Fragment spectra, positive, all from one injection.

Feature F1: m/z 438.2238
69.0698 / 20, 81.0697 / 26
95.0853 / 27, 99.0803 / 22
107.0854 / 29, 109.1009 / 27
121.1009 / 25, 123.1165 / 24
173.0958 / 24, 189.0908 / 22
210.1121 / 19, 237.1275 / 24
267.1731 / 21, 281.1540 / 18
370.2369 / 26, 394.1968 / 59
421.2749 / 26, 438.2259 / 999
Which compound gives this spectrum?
Ion C24H33NNaO5+, likely [M+Na]+ of C24H33NO5; structure open. This scan alone may not settle the call. Retention time: 342 s.
Annotated peaks: 69.0698: C5H9+; 81.0697: C6H9+; 95.0853: C7H11+; 99.0803: C6H11O+; 107.0854: C8H11+; 109.1009: C8H13+; 121.1009: C9H13+; 123.1165: C9H15+; 173.0958: C12H13O+; 189.0908: C12H13O2+; 210.1121: C11H16NO3+; 237.1275: C17H17O+; 267.1731: C19H23O+; 281.1540: C19H21O2+; 370.2369: C23H32NO3+; 394.1968: C22H29NNaO4+; 438.2259: precursor

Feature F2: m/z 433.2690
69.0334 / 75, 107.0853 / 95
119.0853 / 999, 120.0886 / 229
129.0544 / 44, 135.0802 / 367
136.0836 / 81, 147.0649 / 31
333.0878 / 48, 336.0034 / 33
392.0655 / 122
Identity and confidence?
Ion formula probably C24H37N2O5+. This scan alone may not settle the call. Retention time: 344 s.
Annotated peaks: 69.0334: C4H5O+; 107.0853: C8H11+; 119.0853: C9H11+; 129.0544: C6H9O3+; 135.0802: C9H11O+

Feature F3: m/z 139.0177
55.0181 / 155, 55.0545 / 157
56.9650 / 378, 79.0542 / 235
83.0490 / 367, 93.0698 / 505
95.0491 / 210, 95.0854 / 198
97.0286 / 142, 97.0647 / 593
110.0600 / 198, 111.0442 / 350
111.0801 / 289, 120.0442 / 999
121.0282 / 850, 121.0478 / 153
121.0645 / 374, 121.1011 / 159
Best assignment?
Reads as calcium adduct ion (CaC4H7N2O+). This scan alone may not settle the call. Retention time: 349 s.

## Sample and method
Sample origin: Alternaria
MS platform: Q Exactive
Study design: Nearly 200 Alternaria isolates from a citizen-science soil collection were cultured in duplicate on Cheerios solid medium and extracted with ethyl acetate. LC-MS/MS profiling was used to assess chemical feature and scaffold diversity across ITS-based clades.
Time: 3 weeks
Material: fungal culture extract
Extract: ethyl acetate
Method: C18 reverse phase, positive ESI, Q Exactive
Title: Chemical and Genetic Fungal Diversity
